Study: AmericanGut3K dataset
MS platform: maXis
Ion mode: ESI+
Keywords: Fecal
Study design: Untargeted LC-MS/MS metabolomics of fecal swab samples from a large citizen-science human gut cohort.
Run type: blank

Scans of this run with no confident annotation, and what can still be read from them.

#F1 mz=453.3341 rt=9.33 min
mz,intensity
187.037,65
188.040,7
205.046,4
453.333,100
Tentative composition C28H46NaO3+.
Structure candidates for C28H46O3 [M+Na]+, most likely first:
- Cc1c(O)cc2c(c1C=O)OC(C)(CCCC(C)CCCC(C)CCCC(C)C)CC2 11%
- Cc1cc(O)c(C=O)c2c1OC(C)(CCCC(C)CCCC(C)CCCC(C)C)CC2 10%
- CC(=O)c1c(O)ccc2c1OC(C)(CCCC(C)CCCC(C)CCCC(C)C)CC2 6%
- CC(=O)c1cc2c(cc1O)OC(C)(CCCC(C)CCCC(C)CCCC(C)C)CC2 4%
- other 69%
Assigned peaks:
- 187.037 C9H8NaO3+
- 453.333 precursor

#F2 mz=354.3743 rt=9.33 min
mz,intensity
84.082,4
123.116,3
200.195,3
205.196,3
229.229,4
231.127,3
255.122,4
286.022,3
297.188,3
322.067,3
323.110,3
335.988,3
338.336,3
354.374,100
Tentative composition C23H48NO+. This scan alone may not settle the call.

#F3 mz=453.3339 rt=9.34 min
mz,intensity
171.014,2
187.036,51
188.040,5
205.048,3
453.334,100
Tentative composition C30H45O3+. This scan alone may not settle the call.

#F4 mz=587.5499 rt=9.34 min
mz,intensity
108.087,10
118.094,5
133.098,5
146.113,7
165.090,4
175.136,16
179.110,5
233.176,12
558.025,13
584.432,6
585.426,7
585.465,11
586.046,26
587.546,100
The ion is C36H72N2NaO2+. Another ion of the same compound would help confirm this.

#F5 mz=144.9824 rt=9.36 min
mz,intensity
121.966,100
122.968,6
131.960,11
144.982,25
Likely inorganic or metal-containing ion.

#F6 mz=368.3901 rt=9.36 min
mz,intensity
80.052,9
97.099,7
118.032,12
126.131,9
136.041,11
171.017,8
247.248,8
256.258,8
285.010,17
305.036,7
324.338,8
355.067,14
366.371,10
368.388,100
Tentative composition C24H50NO+. This scan alone may not settle the call.

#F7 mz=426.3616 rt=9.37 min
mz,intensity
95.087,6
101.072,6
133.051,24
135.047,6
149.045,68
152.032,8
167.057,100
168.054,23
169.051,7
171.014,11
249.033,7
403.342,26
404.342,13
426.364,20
Likely siloxane background ion.

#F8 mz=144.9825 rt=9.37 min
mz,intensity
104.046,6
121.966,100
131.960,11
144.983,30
Likely inorganic or metal-containing ion.

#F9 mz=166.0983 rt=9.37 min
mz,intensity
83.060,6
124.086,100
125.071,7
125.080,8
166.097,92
Likely formula C8H11N3O ([M+H]+, ion C8H12N3O+).
Structure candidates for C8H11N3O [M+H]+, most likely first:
- N-(2,5-dimethylpyrimidin-4-yl)acetamide, CC(=O)Nc1nc(C)ncc1C (in silico) 9%
- CC(=O)Nc1cnc(C)nc1C (in silico) 4%
- CC(=O)Nc1nc(C)cnc1C (in silico) 4%
- other 83%
Assigned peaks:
- 83.060 C4H7N2+ (loss of C4H5NO)
- 124.086 C6H10N3+ (loss of C2H2O)
- 125.071 C6H9N2O+ (loss of C2H3N)
- 166.097 precursor

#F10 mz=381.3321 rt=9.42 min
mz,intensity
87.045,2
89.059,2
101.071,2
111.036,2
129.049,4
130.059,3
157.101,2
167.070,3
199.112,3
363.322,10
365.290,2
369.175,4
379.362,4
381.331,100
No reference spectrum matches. No formula scored well. Losses from the precursor: H2O to 363.322. Low-mass fragments fit 157.101 C12H13+, 101.071 C4H9N2O+, 89.059 C4H9O2+.

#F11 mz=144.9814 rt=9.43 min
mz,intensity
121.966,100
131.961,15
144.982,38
Likely inorganic or metal-containing ion.

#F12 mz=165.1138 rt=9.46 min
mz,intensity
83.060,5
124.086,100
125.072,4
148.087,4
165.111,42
Tentative composition C8H13N4+. This scan alone may not settle the call.
Assigned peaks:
- 83.060 C4H7N2+ (loss of C4H6N2)
- 124.086 C6H10N3+ (loss of C2H3N)
- 148.087 C8H10N3+ (loss of NH3)

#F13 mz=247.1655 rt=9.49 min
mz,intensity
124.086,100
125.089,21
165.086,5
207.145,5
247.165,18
The ion is C12H19N6+. This scan alone may not settle the call.
Assigned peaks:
- 124.086 C6H10N3+
- 247.165 precursor

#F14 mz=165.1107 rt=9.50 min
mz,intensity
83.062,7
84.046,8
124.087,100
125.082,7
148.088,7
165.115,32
Tentative composition C6H14N4Na+. The call may need more than this one scan.
Assigned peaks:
- 124.087 C6H10N3+ (loss of H4NNa)

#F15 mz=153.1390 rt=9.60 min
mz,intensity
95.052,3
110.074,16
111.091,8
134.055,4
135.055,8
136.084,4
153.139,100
Tentative composition C9H17N2+. This scan alone may not settle the call.

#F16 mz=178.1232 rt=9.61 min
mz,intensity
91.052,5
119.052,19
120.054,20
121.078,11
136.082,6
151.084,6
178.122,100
Tentative composition C11H16NO+.

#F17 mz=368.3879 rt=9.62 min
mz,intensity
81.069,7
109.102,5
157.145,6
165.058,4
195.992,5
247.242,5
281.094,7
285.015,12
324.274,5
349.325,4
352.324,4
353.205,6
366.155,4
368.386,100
Tentative composition C24H50NO+. This scan alone may not settle the call.

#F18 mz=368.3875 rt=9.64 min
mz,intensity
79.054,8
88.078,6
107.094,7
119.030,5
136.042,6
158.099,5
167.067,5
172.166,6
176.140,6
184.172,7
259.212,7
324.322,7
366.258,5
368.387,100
Tentative composition C24H50NO+. This scan alone may not settle the call.

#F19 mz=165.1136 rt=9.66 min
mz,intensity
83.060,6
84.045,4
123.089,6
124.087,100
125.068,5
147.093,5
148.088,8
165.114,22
The ion is C8H13N4+. This scan alone may not settle the call.
Assigned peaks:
- 83.060 C4H7N2+ (loss of C4H6N2)
- 124.087 C6H10N3+ (loss of C2H3N)
- 165.114 precursor

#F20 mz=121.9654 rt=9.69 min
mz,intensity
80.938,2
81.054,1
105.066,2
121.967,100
Likely inorganic or metal-containing ion. This scan alone may not settle the call.

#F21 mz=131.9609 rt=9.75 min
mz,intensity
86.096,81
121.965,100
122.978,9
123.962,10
Likely inorganic or metal-containing ion.

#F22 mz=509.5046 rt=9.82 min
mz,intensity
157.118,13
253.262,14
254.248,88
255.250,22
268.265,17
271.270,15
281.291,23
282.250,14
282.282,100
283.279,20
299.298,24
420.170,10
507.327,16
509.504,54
Tentative composition C32H65N2O2+. This scan alone may not settle the call.

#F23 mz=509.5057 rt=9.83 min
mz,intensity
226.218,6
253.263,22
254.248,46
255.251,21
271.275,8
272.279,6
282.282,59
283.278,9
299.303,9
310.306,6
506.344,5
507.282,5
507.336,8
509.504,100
Tentative composition C32H65N2O2+. This scan alone may not settle the call.

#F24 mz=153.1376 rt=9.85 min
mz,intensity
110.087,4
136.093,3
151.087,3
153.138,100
Tentative composition C9H17N2+. This scan alone may not settle the call.

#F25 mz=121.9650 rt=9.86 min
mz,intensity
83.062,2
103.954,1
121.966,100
Likely inorganic or metal-containing ion. This scan alone may not settle the call.

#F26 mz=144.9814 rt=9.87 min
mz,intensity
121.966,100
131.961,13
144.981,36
Likely inorganic or metal-containing ion.

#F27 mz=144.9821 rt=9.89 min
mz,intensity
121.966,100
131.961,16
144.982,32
Likely inorganic or metal-containing ion.

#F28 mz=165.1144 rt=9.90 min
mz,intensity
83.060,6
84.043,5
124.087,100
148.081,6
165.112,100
Tentative composition C8H13N4+. This scan alone may not settle the call.
Assigned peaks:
- 83.060 C4H7N2+ (loss of C4H6N2)
- 124.087 C6H10N3+ (loss of C2H3N)
- 165.112 precursor

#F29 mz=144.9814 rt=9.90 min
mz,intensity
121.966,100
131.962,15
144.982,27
Likely inorganic or metal-containing ion.
